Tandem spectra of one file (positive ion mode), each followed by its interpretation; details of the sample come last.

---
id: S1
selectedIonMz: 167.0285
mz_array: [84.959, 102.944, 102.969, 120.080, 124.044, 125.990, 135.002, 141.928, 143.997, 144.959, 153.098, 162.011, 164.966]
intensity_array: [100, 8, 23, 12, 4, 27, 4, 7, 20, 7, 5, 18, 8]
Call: Likely inorganic or metal-containing ion. Eluted at 1.4 min.

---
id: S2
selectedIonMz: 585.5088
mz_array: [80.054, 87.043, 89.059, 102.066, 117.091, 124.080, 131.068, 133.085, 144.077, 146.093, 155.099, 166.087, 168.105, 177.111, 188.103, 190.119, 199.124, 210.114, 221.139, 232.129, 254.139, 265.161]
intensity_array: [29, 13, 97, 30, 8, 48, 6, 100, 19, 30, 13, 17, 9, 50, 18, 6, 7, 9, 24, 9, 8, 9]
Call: Tentative composition C35H69O6+. Eluted at 4.3 min.
Fragment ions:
- 117.091: C6H13O2+
- 87.043: C4H7O2+

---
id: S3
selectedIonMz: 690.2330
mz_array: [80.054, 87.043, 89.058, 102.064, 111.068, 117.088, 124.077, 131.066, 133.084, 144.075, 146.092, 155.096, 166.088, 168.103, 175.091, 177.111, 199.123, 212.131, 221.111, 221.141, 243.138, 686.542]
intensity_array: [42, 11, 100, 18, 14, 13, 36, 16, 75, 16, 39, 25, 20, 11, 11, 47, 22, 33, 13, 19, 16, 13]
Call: Fragments with one fitting formula: 168.103 C9H14NO2+, 166.088 C9H12NO2+, 146.092 C5H12N3O2+, 124.077 C7H10NO+. Eluted at 4.4 min.

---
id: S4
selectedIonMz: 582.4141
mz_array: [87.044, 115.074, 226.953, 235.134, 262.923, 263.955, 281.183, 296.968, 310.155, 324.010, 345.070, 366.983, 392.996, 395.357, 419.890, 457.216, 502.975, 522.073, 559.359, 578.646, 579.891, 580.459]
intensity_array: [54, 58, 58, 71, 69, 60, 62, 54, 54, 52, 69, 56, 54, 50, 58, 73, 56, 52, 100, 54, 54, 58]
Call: Tentative composition C29H61NO8P+. Some main peaks are unassigned, so the spectrum may be mixed. Eluted at 9.5 min.

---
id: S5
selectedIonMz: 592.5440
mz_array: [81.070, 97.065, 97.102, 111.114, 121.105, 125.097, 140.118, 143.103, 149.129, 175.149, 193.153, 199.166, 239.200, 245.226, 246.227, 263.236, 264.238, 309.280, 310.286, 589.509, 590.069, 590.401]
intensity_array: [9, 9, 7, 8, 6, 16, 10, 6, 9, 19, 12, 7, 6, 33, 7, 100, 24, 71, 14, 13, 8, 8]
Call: Fragments with one fitting formula: 125.097 C8H13O+, 97.102 C7H13+, 81.070 C6H9+. Eluted at 9.8 min.

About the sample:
Species: Homo sapiens
Acquired on: impact
Time: day 2
Clinical group: healthy
Extract: ethanol-water (9:1)
Material: feces
Method: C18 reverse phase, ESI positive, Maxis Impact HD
Study: Malawi Legume Study
